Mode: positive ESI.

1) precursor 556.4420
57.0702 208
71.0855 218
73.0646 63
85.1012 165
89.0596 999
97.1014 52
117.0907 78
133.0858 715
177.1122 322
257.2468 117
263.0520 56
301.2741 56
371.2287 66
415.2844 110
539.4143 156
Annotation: [M+NH4]+ of C28H58O9; probably Octaethylene glycol monododecyl ether, CCCCCCCCCCCCOCCOCCOCCOCCOCCOCCOCCOCCO or a near isomer. Likely class: Organooxygen compounds.
Fragment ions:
539.4143 C28H59O9+ loss of NH3
301.2741 C18H37O3+
257.2468 C16H33O2+
177.1122 C8H17O4+
133.0858 C6H13O3+
117.0907 C6H13O2+
97.1014 C7H13+
89.0596 C4H9O2+
85.1012 C6H13+
73.0646 C4H9O+
71.0855 C5H11+
57.0702 C4H9+
Candidates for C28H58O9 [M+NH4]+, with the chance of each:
Octaethylene glycol monododecyl ether, CCCCCCCCCCCCOCCOCCOCCOCCOCCOCCOCCOCCO (73%)
other (27%)

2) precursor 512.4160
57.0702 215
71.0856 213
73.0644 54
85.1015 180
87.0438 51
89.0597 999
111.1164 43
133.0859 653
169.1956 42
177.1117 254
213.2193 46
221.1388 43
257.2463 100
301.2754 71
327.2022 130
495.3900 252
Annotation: Tentatively Dodecylheptaglycol, CCCCCCCCCCCCOCCOCCOCCOCCOCCOCCOCCO or a related isomer (C26H54O8, [M+NH4]+). Likely class: Organooxygen compounds.
Fragment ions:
495.3900 C26H55O8+ loss of NH3
257.2463 C16H33O2+
221.1388 C10H21O5+
177.1117 C8H17O4+
169.1956 C12H25+
133.0859 C6H13O3+
111.1164 C8H15+
89.0597 C4H9O2+
87.0438 C4H7O2+
85.1015 C6H13+
73.0644 C4H9O+
71.0856 C5H11+
57.0702 C4H9+
Candidates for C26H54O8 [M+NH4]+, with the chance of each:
Dodecylheptaglycol, CCCCCCCCCCCCOCCOCCOCCOCCOCCOCCOCCO (63%)
other (37%)

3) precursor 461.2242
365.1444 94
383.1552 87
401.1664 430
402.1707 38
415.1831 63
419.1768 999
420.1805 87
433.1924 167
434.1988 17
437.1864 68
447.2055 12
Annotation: Losses from the precursor: C2H4 to 433.1924, C3H6 to 419.1768. Ranked ion formulas (unconfirmed): C29H34O3P+ (72% of fragment height); C30H34ClO2+ (67% of fragment height).

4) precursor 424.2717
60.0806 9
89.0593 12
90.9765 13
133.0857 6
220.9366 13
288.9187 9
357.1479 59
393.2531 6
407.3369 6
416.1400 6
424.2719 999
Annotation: Fragments with one fitting formula: 133.0857 C6H13O3+, 89.0593 C4H9O2+, 60.0806 C3H10N+.

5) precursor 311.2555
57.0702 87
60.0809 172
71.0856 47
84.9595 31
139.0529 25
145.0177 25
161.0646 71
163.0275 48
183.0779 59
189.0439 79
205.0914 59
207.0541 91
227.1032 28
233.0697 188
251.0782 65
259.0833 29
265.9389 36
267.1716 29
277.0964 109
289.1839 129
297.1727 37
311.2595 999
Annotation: Fragments with one fitting formula: 71.0856 C5H11+, 60.0809 C3H10N+, 57.0702 C4H9+.

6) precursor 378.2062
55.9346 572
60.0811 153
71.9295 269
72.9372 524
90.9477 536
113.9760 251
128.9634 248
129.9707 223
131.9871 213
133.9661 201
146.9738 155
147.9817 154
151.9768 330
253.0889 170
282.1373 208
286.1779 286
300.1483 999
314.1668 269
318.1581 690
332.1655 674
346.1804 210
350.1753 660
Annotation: Probably not a sample metabolite as such: iron adduct ion, FeC18H37NO2Na+.

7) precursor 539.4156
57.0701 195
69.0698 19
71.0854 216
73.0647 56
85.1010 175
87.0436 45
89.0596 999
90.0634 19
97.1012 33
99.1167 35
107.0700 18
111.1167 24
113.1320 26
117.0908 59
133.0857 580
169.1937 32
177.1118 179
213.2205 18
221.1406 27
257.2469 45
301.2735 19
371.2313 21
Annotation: [M+H]+ of C28H58O9; probably Octaethylene glycol monododecyl ether, CCCCCCCCCCCCOCCOCCOCCOCCOCCOCCOCCOCCO or a near isomer. Likely class: Organooxygen compounds.
Fragment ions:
257.2469 C16H33O2+
177.1118 C8H17O4+
133.0857 C6H13O3+
117.0908 C6H13O2+
89.0596 C4H9O2+
87.0436 C4H7O2+
85.1010 C6H13+
73.0647 C4H9O+
71.0854 C5H11+
57.0701 C4H9+
Candidates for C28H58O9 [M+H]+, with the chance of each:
Octaethylene glycol monododecyl ether, CCCCCCCCCCCCOCCOCCOCCOCCOCCOCCOCCOCCO (71%)
other (29%)

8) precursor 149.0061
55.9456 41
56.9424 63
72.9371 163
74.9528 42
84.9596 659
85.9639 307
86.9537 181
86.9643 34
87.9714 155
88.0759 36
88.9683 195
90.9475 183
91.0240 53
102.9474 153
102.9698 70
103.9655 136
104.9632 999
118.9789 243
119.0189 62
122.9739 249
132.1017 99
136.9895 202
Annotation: Likely inorganic or metal-containing ion.

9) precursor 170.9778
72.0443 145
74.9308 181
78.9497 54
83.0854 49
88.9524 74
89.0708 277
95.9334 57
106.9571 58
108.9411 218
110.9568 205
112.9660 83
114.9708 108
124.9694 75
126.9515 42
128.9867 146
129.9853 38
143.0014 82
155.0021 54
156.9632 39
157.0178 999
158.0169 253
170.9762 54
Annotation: Losses from the precursor: C2H4O2 to 110.9568.

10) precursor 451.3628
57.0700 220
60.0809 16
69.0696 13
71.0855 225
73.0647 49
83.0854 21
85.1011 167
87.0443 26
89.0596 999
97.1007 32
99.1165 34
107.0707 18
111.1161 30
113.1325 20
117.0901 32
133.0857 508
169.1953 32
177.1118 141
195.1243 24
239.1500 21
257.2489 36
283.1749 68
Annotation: Tentatively Hexaethylene glycol monododecyl ether, CCCCCCCCCCCCOCCOCCOCCOCCOCCOCCO or a related isomer (C24H50O7, [M+H]+). Likely class: Organooxygen compounds.
Fragment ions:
283.1749 C12H27O7+ loss of C12H24
85.1011 C6H13+
73.0647 C4H9O+
71.0855 C5H11+
57.0700 C4H9+
Candidates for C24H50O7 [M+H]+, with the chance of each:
Hexaethylene glycol monododecyl ether, CCCCCCCCCCCCOCCOCCOCCOCCOCCOCCO (56%)
other (44%)

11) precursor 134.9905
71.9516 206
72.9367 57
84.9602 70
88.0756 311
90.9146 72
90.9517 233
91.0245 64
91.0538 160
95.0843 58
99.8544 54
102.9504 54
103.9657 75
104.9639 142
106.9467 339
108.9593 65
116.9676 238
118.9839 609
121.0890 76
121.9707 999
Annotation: Likely inorganic or metal-containing ion.

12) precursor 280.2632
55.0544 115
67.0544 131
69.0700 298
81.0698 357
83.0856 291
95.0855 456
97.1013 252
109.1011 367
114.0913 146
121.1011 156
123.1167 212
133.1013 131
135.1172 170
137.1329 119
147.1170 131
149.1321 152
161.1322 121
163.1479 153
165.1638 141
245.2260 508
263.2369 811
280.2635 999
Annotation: Likely the lipid FA 18:2 amide (C18H33NO, [M+H]+).
Fragment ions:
280.2635 precursor
263.2369 C18H31O+ loss of NH3
245.2260 C18H29+ loss of H2O + NH3
165.1638 C12H21+ loss of C6H13NO
163.1479 C12H19+ loss of C6H15NO
149.1321 C11H17+ loss of C7H17NO
147.1170 C11H15+ loss of C7H19NO
137.1329 C10H17+ loss of C8H17NO
135.1172 C10H15+ loss of C8H19NO
133.1013 C10H13+ loss of C8H21NO
123.1167 C9H15+ loss of C9H19NO
121.1011 C9H13+ loss of C9H21NO
114.0913 C6H12NO+ loss of C12H22
109.1011 C8H13+ loss of C10H21NO
97.1013 C7H13+ loss of C11H21NO
95.0855 C7H11+ loss of C11H23NO
83.0856 C6H11+ loss of C12H23NO
81.0698 C6H9+ loss of C12H25NO
69.0700 C5H9+
67.0544 C5H7+
55.0544 C4H7+

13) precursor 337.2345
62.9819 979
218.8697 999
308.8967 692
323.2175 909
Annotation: Tentative composition C18H34NaO4+.

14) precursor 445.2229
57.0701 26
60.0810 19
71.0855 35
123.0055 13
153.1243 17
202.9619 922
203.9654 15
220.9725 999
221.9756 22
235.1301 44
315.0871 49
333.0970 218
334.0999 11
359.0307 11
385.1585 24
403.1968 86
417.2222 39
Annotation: [M+Na]+ of C20H38O7S, probably Docusate, CCCCC(CC)COC(=O)CC(C(=O)OCC(CC)CCCC)S(=O)(=O)O. Likely class: Fatty Acyls.
Fragment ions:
333.0970 C12H22NaO7S+ loss of C8H16
315.0871 C12H20NaO6S+ loss of C8H18O
235.1301 C12H20NaO3+
220.9725 C4H6NaO7S+
202.9619 C4H4NaO6S+
Candidates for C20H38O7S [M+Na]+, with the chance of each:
Docusate, CCCCC(CC)COC(=O)CC(C(=O)OCC(CC)CCCC)S(=O)(=O)O (89%)
other (11%)

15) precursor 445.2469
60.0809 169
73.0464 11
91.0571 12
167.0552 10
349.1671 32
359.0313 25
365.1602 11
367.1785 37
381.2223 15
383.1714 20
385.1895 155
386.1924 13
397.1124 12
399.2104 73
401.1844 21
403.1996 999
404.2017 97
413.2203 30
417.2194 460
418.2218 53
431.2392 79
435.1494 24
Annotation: Losses from the precursor: C3H6 to 403.1996. Fragments with one fitting formula: 60.0809 C3H10N+.

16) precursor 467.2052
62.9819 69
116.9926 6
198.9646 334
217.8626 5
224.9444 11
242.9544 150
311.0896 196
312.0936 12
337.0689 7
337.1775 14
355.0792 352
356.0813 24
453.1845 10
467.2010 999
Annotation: Ranked ion formulas (unconfirmed): C21H32N4O6P+ (74% of fragment height).

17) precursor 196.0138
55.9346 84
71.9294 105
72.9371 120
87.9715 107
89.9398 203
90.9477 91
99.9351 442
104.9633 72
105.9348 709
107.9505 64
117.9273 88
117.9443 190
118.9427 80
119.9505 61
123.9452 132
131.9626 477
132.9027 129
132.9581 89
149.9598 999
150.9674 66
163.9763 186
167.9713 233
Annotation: Likely inorganic or metal-containing ion.

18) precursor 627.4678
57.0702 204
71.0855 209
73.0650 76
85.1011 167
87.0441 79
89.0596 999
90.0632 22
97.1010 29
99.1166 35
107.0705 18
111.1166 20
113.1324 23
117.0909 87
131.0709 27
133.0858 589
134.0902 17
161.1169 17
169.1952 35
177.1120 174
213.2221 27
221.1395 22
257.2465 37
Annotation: Tentatively CCCCCCCCCCCCOCCOCCOCCOCCOCCOCCOCCOCCOCCOCCO or a related isomer (C32H66O11, [M+H]+).
Fragment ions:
177.1120 C8H17O4+
133.0858 C6H13O3+
117.0909 C6H13O2+
89.0596 C4H9O2+
87.0441 C4H7O2+
85.1011 C6H13+
73.0650 C4H9O+
71.0855 C5H11+
57.0702 C4H9+
Candidates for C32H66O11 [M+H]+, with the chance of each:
CCCCCCCCCCCCOCCOCCOCCOCCOCCOCCOCCOCCOCCOCCO (55%)
other (45%)

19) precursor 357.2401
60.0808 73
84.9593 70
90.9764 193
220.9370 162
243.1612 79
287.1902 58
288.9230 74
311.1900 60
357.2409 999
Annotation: Composition C18H38KO4+; not identified further. Another ion of the same compound would help confirm this.

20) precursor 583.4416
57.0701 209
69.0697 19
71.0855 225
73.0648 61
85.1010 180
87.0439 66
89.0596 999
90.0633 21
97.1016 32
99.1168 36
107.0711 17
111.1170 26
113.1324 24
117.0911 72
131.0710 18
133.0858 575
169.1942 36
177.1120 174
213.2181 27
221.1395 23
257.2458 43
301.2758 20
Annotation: [M+H]+ of C30H62O10; probably Polidocanol, CCCCCCCCCCCCOCCOCCOCCOCCOCCOCCOCCOCCOCCO or a near isomer. Likely class: Organooxygen compounds.
Fragment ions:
177.1120 C8H17O4+
133.0858 C6H13O3+
117.0911 C6H13O2+
89.0596 C4H9O2+
87.0439 C4H7O2+
85.1010 C6H13+
73.0648 C4H9O+
71.0855 C5H11+
57.0701 C4H9+
Candidates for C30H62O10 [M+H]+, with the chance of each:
Polidocanol, CCCCCCCCCCCCOCCOCCOCCOCCOCCOCCOCCOCCOCCO (86%)
other (14%)

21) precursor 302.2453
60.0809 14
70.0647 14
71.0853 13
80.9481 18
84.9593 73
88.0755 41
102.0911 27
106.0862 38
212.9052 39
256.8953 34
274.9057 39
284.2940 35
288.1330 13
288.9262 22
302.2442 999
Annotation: Composition C18H33NNaO+; not identified further. Another ion of the same compound would help confirm this.

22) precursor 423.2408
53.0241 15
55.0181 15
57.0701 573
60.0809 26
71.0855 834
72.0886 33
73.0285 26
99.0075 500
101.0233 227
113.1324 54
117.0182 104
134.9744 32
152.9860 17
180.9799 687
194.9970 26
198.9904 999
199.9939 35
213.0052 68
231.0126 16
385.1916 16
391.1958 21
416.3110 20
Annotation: Tentatively Docusate, CCCCC(CC)COC(=O)CC(C(=O)OCC(CC)CCCC)S(=O)(=O)O or a related isomer (C20H38O7S, [M+H]+). Likely class: Fatty Acyls.
Fragment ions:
213.0052 C5H9O7S+
198.9904 C4H7O7S+
180.9799 C4H5O6S+
117.0182 C4H5O4+
113.1324 C8H17+
101.0233 C4H5O3+
99.0075 C4H3O3+
71.0855 C5H11+
57.0701 C4H9+
Candidates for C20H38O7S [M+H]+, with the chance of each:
Docusate, CCCCC(CC)COC(=O)CC(C(=O)OCC(CC)CCCC)S(=O)(=O)O (46%)
1,4-di(octan-3-yloxy)-1,4-dioxobutane-2-sulfonic acid, CCCCCC(CC)OC(=O)CC(C(=O)OC(CC)CCCCC)S(=O)(=O)O (7%)
1,4-di(octan-2-yloxy)-1,4-dioxobutane-2-sulfonic acid, CCCCCCC(C)OC(=O)CC(C(=O)OC(C)CCCCCC)S(=O)(=O)O (5%)
1,4-dioctoxy-1,4-dioxobutane-2-sulfonic acid, CCCCCCCCOC(=O)CC(C(=O)OCCCCCCCC)S(=O)(=O)O (5%)
1,4-di(octan-4-yloxy)-1,4-dioxobutane-2-sulfonic acid, CCCCC(CCC)OC(=O)CC(C(=O)OC(CCC)CCCC)S(=O)(=O)O (5%)
other (32%)
